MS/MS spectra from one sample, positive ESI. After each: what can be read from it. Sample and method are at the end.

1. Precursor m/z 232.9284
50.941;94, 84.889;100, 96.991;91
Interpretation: Tentative composition C5H3ClNaO5S+. This ion alone may not settle the call. Retention time: 23.0 min. Collision energy 23.

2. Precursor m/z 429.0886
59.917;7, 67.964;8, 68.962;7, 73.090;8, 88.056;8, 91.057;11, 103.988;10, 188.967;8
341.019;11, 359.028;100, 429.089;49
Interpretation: Reads as siloxane background ion. (p = 0.95). Retention time: 23.0 min. Collision energy 23.

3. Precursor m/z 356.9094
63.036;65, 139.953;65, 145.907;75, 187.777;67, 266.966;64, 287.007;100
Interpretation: Reads as inorganic or metal-containing ion. (p = 0.65) The spectrum may be mixed. Retention time: 23.0 min. Collision energy 23.

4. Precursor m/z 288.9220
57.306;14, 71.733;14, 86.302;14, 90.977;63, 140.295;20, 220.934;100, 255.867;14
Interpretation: Reads as inorganic or metal-containing ion. This scan alone may not settle the call. (p = 0.78). Retention time: 23.0 min. Collision energy 23.

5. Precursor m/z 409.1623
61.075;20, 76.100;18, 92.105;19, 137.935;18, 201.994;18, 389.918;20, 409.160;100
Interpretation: Tentative composition C22H26NaO6+. This ion alone may not settle the call. Some main peaks are unassigned, so the spectrum may be mixed. Retention time: 23.0 min. Collision energy 23.

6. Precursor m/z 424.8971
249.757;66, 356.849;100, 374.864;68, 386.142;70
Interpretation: Reads as inorganic or metal-containing ion. (p = 0.65) The spectrum may be mixed. Retention time: 23.0 min. Collision energy 23.

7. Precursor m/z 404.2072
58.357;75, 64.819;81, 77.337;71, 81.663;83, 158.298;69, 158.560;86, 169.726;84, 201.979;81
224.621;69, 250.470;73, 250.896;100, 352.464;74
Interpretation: Tentative composition C22H30NO6+. This scan alone may not settle the call. Some main peaks are unassigned, so the spectrum may be mixed. Retention time: 23.0 min. Collision energy 23.

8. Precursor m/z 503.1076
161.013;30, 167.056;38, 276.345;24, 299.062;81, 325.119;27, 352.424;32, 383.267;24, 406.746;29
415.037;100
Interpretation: Reads as siloxane background ion. This scan alone may not settle the call. (p = 0.93). Retention time: 23.0 min. Collision energy 23.

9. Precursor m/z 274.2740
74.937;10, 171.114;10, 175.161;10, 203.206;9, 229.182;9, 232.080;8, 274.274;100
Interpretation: Tentative composition C16H36NO2+. Retention time: 23.1 min. Collision energy 23.

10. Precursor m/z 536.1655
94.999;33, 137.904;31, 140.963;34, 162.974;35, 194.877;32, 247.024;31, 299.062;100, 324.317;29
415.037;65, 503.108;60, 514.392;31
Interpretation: Reads as siloxane background ion. This scan alone may not settle the call. (p = 0.93). Retention time: 23.1 min. Collision energy 23.

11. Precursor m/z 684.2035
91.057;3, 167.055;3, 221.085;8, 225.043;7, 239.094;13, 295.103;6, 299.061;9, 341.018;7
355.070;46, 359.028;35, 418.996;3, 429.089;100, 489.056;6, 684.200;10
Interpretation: Reads as siloxane background ion. (p = 0.95). Retention time: 23.1 min. Collision energy 23.

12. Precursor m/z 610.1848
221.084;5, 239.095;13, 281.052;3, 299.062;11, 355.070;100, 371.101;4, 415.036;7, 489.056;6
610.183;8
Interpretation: Reads as siloxane background ion. (p = 0.95). Retention time: 23.1 min. Collision energy 23.

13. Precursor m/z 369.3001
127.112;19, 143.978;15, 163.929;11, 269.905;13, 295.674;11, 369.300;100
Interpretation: Tentative composition C22H41O4+. Retention time: 23.2 min. Collision energy 23.

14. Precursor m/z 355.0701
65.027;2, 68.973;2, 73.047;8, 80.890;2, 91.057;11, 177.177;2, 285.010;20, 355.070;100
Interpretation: Reads as siloxane background ion. (p = 0.95). Retention time: 23.2 min. Collision energy 23.

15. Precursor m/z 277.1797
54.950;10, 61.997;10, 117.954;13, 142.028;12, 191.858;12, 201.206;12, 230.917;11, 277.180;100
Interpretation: Tentative composition C17H25O3+. This scan alone may not settle the call. Retention time: 23.2 min. Collision energy 23.

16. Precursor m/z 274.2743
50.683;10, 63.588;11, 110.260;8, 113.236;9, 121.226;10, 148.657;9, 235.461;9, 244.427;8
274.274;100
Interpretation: Tentative composition C16H36NO2+. This scan alone may not settle the call. Retention time: 23.2 min. Collision energy 23.

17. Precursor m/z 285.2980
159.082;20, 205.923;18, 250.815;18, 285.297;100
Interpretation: Tentative composition C18H38NO+. What was isolated is the M+1 isotope of that ion. The spectrum may be mixed. Retention time: 23.3 min. Collision energy 23.

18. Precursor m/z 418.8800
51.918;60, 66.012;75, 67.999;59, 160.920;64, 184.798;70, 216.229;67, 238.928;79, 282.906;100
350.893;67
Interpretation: Reads as inorganic or metal-containing ion. (p = 0.65) The spectrum may be mixed. Retention time: 23.3 min. Collision energy 23.

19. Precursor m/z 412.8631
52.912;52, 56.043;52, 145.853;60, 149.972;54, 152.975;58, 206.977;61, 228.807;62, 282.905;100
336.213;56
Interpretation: Reads as inorganic or metal-containing ion. (p = 0.65). Retention time: 23.3 min. Collision energy 23.

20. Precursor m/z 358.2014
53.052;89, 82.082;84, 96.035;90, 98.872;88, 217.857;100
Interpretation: Tentative composition C21H28NO4+. Some main peaks are unassigned, so the spectrum may be mixed. Retention time: 23.3 min. Collision energy 23.

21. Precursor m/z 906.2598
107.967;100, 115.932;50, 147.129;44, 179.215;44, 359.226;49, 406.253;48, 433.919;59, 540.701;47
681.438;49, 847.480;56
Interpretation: Reads as siloxane background ion. This scan alone may not settle the call. (p = 0.93). Retention time: 23.3 min. Collision energy 23.

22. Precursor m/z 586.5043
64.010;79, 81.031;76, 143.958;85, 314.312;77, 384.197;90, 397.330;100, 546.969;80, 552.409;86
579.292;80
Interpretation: Tentative composition C34H68NO6+. Retention time: 23.3 min. Collision energy 23.

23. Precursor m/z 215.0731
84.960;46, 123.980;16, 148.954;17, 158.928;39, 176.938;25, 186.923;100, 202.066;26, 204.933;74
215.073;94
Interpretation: Reads as inorganic or metal-containing ion. (p = 0.80) The spectrum may be mixed. Retention time: 23.3 min. Collision energy 23.

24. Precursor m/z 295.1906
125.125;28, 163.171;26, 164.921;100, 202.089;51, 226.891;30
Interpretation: Tentative composition C17H27O4+. This ion alone may not settle the call. Some main peaks are unassigned, so the spectrum may be mixed. The spectrum may be mixed. Retention time: 23.3 min. Collision energy 23.

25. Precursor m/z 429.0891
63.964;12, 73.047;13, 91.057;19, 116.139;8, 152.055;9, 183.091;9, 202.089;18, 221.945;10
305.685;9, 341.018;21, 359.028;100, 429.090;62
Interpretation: Reads as siloxane background ion. (p = 0.95). Retention time: 23.3 min. Collision energy 23.

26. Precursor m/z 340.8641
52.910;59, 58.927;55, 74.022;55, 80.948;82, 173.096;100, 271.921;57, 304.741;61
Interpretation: Reads as inorganic or metal-containing ion. (p = 0.65). Retention time: 23.3 min. Collision energy 23.

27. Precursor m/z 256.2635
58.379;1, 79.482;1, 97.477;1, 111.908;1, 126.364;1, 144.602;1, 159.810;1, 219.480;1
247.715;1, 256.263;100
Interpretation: Tentative composition C16H34NO+. This scan alone may not settle the call. Retention time: 23.3 min. Collision energy 23.

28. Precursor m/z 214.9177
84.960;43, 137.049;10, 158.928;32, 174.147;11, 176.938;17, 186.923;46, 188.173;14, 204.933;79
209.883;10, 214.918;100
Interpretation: Reads as inorganic or metal-containing ion. (p = 0.80). Retention time: 23.3 min. Collision energy 23.

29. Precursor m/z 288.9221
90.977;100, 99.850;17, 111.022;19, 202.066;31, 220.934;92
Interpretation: Reads as inorganic or metal-containing ion. (p = 0.65). Retention time: 23.3 min. Collision energy 23.

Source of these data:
Species: Homo sapiens
Acquired on: Thermo Orbitrap Exploris 240
Study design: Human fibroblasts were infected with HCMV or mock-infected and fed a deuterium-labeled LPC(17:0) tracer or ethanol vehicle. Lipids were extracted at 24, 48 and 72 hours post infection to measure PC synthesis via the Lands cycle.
Material: cultured fibroblast cells
Strain: HFF-hTERT fibroblasts
Treatment: HCMV infection (TB40/E-GFP)
Time: 72 hours post infection
This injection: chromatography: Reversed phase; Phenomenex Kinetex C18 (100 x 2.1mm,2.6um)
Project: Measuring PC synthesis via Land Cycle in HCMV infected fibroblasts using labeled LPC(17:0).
